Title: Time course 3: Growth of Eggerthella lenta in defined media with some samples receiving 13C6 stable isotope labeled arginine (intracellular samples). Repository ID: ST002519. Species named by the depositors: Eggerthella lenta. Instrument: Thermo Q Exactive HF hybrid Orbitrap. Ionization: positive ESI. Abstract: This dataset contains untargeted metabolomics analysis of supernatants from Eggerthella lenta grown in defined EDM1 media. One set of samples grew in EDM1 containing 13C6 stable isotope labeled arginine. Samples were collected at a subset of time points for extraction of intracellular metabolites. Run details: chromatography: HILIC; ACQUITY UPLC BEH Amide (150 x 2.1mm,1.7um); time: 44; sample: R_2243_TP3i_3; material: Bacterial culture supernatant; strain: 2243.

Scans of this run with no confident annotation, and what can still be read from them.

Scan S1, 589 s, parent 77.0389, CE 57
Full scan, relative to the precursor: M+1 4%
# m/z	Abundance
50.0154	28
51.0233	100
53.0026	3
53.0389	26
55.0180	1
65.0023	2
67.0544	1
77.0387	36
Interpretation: Ion formula probably C6H5+. May be an in-source fragment. Estimated probability 0.67.
Peaks:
- 77.0387 C6H5+ (precursor)
- 51.0233 C4H3+ (loss of C2H2)
- 50.0154 C4H2+•

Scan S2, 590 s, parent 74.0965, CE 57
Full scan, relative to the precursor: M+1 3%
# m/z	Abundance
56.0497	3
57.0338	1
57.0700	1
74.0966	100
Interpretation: Ion formula probably C4H12N+.

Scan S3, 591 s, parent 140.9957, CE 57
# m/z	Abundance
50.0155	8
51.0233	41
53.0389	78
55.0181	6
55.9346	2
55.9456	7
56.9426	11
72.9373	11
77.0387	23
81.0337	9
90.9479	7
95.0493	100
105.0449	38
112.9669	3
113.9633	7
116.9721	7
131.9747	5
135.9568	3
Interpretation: No confident match or formula. The spectrum may be mixed.

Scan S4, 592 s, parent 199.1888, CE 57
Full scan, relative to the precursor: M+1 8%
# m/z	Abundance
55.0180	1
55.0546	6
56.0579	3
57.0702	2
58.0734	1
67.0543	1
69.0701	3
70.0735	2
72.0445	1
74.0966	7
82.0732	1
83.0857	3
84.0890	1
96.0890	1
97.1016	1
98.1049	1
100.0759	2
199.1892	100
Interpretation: Low-mass fragments fit 74.0966 C4H12N+.

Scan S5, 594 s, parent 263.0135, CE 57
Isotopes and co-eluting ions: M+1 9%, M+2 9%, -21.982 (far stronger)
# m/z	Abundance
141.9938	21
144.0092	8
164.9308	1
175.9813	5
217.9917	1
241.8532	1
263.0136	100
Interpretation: Likely Cystine, NC(CSSCC(N)C(=O)O)C(=O)O (C6H12N2O4S2, [M+Na]+). Estimated probability 0.81.
Peaks:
- 263.0136 C6H12N2NaO4S2+ (precursor)
- 217.9917 C5H9NNaO3S2+ (loss of CH3NO)
- 175.9813 C3H7NNaO2S2+ (loss of C3H5NO2)
- 164.9308 C3HO4S2+ (loss of C3H11N2Na)
- 144.0092 C3H7NNaO2S+ (loss of C3H5NO2S)
- 141.9938 C3H5NNaO2S+ (loss of C3H7NO2S)
Structure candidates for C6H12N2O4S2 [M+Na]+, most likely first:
- Cystine, NC(CSSCC(N)C(=O)O)C(=O)O: 81%
- other: 19%

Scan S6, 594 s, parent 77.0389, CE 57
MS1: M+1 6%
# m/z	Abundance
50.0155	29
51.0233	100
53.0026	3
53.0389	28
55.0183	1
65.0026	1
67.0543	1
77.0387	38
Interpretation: Ion formula probably C6H5+. May be an in-source fragment. Estimated probability 0.67.
Peaks:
- 77.0387 C6H5+ (precursor)
- 51.0233 C4H3+ (loss of C2H2)
- 50.0155 C4H2+•

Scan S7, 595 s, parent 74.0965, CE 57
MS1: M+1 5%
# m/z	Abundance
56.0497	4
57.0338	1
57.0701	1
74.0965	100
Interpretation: Ion formula probably C4H12N+.

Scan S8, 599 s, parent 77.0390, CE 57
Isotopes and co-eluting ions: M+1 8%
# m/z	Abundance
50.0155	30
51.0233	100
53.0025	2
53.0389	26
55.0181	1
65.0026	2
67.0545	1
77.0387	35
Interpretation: Ion formula probably C6H5+. May be an in-source fragment. Estimated probability 0.67.
Peaks:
- 77.0387 C6H5+ (precursor)
- 51.0233 C4H3+ (loss of C2H2)
- 50.0155 C4H2+•

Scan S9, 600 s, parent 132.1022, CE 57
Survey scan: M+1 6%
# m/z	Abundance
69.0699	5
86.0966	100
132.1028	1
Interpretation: [M+H]+ of C6H13NO2; a weak lead is Isoleucine, CCC(C)C(N)C(=O)O or something close to it. Estimated probability 0.53.
Peaks:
- 132.1028 C6H14NO2+ (precursor)
- 86.0966 C5H12N+ (loss of CH2O2)
- 69.0699 C5H9+ (loss of CH5NO2)
Structure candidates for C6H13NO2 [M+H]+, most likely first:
- Isoleucine, CCC(C)C(N)C(=O)O: 53%
- Leucine, CC(C)CC(N)C(=O)O: 9%
- Norleucine, CCCCC(N)C(=O)O: 3%
- other: 35%

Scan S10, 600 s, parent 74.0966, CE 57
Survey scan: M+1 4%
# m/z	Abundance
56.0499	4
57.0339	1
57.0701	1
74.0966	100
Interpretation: Ion formula probably C4H12N+.

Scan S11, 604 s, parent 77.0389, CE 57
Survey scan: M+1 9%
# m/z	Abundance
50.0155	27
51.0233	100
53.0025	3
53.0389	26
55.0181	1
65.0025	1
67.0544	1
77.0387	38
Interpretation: The ion is C6H5+. May be an in-source fragment. Estimated probability 0.91.
Peaks:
- 77.0387 C6H5+ (precursor)
- 51.0233 C4H3+ (loss of C2H2)
- 50.0155 C4H2+•

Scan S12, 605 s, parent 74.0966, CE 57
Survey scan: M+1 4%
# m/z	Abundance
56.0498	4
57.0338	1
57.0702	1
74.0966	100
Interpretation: Ion formula probably C4H12N+.

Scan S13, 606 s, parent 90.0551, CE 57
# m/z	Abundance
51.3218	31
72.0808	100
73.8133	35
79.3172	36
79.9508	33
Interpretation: The ion is C3H8NO2+. Some main peaks are unassigned, so the spectrum may be mixed.

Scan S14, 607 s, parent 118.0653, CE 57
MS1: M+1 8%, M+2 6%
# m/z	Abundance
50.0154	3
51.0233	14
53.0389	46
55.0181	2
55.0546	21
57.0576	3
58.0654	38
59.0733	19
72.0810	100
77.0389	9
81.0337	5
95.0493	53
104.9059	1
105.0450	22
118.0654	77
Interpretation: The ion is C8H8N+.

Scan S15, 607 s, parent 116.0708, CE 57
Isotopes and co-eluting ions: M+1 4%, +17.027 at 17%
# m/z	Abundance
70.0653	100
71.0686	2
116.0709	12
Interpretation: The ion is C5H10NO2+. Class: Carboxylic acids and derivatives. May be an in-source fragment. Estimated probability 1.00.
Peaks:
- 116.0709 C5H10NO2+ (precursor)
- 70.0653 C4H8N+ (loss of CH2O2)
